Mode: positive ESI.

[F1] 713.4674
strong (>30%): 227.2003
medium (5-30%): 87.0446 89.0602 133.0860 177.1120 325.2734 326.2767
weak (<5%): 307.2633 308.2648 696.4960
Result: Low-mass fragments fit 89.0602 C4H9O2+, 87.0446 C4H7O2+. Often a marker: 89.0602 (polyethylene glycol unit); isomers are possible. No confident formula. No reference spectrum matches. Elutes at 442 s.

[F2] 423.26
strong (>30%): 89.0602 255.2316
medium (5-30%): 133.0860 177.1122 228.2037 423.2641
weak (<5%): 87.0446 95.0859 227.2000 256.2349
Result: Low-mass fragments fit 89.0602 C4H9O2+. Often a marker: 89.0602 (polyethylene glycol unit); isomers are possible. No confident formula. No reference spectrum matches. Elutes at 455 s.

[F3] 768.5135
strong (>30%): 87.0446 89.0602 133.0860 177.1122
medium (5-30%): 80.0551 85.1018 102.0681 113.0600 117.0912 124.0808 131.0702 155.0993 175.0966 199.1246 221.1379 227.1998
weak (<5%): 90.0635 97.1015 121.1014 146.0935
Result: Low-mass fragments fit 131.0702 C6H11O3+, 117.0912 C6H13O2+, 113.0600 C6H9O2+, 89.0602 C4H9O2+, 87.0446 C4H7O2+, 85.1018 C6H13+. Often a marker: 89.0602 (polyethylene glycol unit); isomers are possible. No confident formula. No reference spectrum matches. Elutes at 472 s.

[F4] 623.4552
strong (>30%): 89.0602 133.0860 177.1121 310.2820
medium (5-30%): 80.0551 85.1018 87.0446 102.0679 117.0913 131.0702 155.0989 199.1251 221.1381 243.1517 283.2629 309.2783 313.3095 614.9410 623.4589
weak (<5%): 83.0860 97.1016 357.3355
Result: Low-mass fragments fit 131.0702 C6H11O3+, 117.0913 C6H13O2+, 89.0602 C4H9O2+, 87.0446 C4H7O2+, 85.1018 C6H13+. Often a marker: 89.0602 (polyethylene glycol unit); isomers are possible. No confident formula. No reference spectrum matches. Elutes at 500 s.

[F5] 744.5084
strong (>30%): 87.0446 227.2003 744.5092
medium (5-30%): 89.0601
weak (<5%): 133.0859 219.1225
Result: Low-mass fragments fit 89.0601 C4H9O2+, 87.0446 C4H7O2+. No confident formula. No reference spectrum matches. Elutes at 445 s.

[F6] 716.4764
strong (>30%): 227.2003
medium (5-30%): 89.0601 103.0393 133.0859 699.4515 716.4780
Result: Low-mass fragments fit 103.0393 C4H7O3+, 89.0601 C4H9O2+. No confident formula. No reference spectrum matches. Elutes at 419 s.

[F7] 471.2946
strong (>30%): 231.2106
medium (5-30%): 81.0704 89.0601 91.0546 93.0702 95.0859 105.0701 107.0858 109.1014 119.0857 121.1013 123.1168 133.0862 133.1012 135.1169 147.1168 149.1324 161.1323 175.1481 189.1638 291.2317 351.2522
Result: Low-mass fragments fit 161.1323 C12H17+, 149.1324 C11H17+, 147.1168 C11H15+, 135.1169 C10H15+, 123.1168 C9H15+, 121.1013 C9H13+, 119.0857 C9H11+, 109.1014 C8H13+, 107.0858 C8H11+, 105.0701 C8H9+, 95.0859 C7H11+, 93.0702 C7H9+, 91.0546 C7H7+, 89.0601 C4H9O2+, 81.0704 C6H9+. No confident formula. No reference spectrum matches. Elutes at 429 s.

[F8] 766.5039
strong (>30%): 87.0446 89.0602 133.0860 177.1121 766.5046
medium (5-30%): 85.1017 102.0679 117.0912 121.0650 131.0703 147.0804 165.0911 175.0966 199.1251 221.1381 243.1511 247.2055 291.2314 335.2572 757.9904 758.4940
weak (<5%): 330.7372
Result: Low-mass fragments fit 131.0703 C6H11O3+, 121.0650 C8H9O+, 117.0912 C6H13O2+, 89.0602 C4H9O2+, 87.0446 C4H7O2+, 85.1017 C6H13+. Often a marker: 89.0602 (polyethylene glycol unit); isomers are possible. No confident formula. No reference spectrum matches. Elutes at 406 s.

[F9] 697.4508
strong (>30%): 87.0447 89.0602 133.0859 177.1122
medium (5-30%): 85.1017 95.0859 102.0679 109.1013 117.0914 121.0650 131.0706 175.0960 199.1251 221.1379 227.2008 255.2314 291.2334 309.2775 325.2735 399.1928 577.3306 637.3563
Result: Low-mass fragments fit 131.0706 C6H11O3+, 121.0650 C8H9O+, 117.0914 C6H13O2+, 109.1013 C8H13+, 95.0859 C7H11+, 89.0602 C4H9O2+, 87.0447 C4H7O2+, 85.1017 C6H13+. Often a marker: 89.0602 (polyethylene glycol unit); isomers are possible. No confident formula. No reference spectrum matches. Elutes at 441 s.

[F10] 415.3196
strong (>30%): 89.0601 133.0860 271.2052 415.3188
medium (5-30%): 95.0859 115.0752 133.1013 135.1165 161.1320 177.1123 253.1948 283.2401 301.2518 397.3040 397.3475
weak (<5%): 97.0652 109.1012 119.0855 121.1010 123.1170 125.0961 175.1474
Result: Low-mass fragments fit 161.1320 C12H17+, 135.1165 C10H15+, 115.0752 C6H11O2+, 95.0859 C7H11+, 89.0601 C4H9O2+. Often a marker: 89.0601 (polyethylene glycol unit); isomers are possible. No confident formula. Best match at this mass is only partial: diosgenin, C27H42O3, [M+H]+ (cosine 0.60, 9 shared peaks). Elutes at 446 s.

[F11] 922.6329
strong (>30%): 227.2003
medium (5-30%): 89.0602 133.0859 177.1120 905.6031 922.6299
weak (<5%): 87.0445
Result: Low-mass fragments fit 89.0602 C4H9O2+. Often a marker: 89.0602 (polyethylene glycol unit); isomers are possible. No confident formula. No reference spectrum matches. Elutes at 412 s.

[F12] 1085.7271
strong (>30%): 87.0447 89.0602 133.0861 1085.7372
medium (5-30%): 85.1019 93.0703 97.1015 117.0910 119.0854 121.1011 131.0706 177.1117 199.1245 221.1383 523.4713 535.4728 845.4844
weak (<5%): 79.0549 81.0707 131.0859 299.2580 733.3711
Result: Low-mass fragments fit 131.0706 C6H11O3+, 121.1011 C9H13+, 119.0854 C9H11+, 117.0910 C6H13O2+, 97.1015 C7H13+, 93.0703 C7H9+, 89.0602 C4H9O2+, 87.0447 C4H7O2+, 85.1019 C6H13+. Often a marker: 89.0602 (polyethylene glycol unit); isomers are possible. No confident formula. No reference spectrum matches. Elutes at 478 s.

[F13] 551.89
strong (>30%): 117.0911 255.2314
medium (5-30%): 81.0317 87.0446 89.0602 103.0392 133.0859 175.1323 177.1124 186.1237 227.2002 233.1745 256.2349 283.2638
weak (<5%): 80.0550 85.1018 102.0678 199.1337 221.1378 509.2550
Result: Low-mass fragments fit 117.0911 C6H13O2+, 103.0392 C4H7O3+, 89.0602 C4H9O2+, 87.0446 C4H7O2+. Often a marker: 89.0602 (polyethylene glycol unit); isomers are possible. No confident formula. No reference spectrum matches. Elutes at 467 s.

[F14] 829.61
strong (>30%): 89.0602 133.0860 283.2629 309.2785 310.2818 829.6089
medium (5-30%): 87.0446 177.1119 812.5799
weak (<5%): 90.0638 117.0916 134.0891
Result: Low-mass fragments fit 89.0602 C4H9O2+, 87.0446 C4H7O2+. Often a marker: 89.0602 (polyethylene glycol unit); isomers are possible. No confident formula. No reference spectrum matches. Elutes at 502 s.

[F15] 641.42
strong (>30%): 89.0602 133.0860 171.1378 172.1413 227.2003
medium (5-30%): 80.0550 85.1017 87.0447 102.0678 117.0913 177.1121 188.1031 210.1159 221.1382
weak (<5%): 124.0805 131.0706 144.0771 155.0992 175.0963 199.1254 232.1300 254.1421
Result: Low-mass fragments fit 117.0913 C6H13O2+, 89.0602 C4H9O2+, 87.0447 C4H7O2+, 85.1017 C6H13+. Often a marker: 89.0602 (polyethylene glycol unit); isomers are possible. No confident formula. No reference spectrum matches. Elutes at 469 s.

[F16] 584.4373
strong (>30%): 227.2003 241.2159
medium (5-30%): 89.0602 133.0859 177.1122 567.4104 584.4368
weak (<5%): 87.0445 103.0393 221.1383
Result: Low-mass fragments fit 89.0602 C4H9O2+. Often a marker: 89.0602 (polyethylene glycol unit); isomers are possible. No confident formula. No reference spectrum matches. Elutes at 442 s.

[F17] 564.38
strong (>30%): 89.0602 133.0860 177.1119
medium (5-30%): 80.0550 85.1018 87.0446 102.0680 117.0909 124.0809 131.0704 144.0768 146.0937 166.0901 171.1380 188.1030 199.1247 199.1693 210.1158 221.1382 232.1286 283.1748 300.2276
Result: Low-mass fragments fit 171.1380 C10H19O2+, 144.0768 C5H10N3O2+, 131.0704 C6H11O3+, 117.0909 C6H13O2+, 89.0602 C4H9O2+, 87.0446 C4H7O2+, 85.1018 C6H13+. Often a marker: 89.0602 (polyethylene glycol unit); isomers are possible. No confident formula. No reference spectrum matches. Elutes at 477 s.

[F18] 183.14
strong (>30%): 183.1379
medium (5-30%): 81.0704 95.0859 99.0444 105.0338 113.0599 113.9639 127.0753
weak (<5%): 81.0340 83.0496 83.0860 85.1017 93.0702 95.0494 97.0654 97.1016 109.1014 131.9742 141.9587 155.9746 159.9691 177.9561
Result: Low-mass fragments fit 113.0599 C6H9O2+, 109.1014 C8H13+, 99.0444 C5H7O2+, 97.1016 C7H13+, 97.0654 C6H9O+, 95.0859 C7H11+, 95.0494 C6H7O+, 93.0702 C7H9+, 85.1017 C6H13+, 83.0860 C6H11+, 83.0496 C5H7O+, 81.0704 C6H9+, 81.0340 C5H5O+. No confident formula. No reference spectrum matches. Elutes at 426 s.

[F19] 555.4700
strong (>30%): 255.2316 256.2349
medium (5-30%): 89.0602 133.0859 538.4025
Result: Low-mass fragments fit 89.0602 C4H9O2+. No confident formula. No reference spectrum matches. Elutes at 463 s.

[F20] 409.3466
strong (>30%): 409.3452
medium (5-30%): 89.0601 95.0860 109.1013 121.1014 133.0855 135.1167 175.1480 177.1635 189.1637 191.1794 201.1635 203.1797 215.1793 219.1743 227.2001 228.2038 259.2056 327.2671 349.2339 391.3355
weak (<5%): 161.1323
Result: Low-mass fragments fit 161.1323 C12H17+, 135.1167 C10H15+, 121.1014 C9H13+, 109.1013 C8H13+, 95.0860 C7H11+, 89.0601 C4H9O2+. Often a marker: 89.0601 (polyethylene glycol unit); isomers are possible. No confident formula. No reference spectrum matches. Elutes at 443 s.

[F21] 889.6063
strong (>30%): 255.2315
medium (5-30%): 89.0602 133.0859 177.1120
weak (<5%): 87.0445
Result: Low-mass fragments fit 89.0602 C4H9O2+. Often a marker: 89.0602 (polyethylene glycol unit); isomers are possible. No confident formula. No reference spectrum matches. Elutes at 452 s.

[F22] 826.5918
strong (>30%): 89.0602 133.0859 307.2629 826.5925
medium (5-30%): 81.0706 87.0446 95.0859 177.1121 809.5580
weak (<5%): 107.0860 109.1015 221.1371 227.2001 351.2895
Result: Low-mass fragments fit 95.0859 C7H11+, 89.0602 C4H9O2+, 87.0446 C4H7O2+, 81.0706 C6H9+. Often a marker: 89.0602 (polyethylene glycol unit); isomers are possible. No confident formula. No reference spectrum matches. Elutes at 472 s.

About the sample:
Organism or sample type: Homo sapiens
Acquired on: Q Exactive
Study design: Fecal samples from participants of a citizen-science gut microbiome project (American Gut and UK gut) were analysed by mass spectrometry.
Method: Q Exactive
Material: feces
Project: AMG SeedGrant
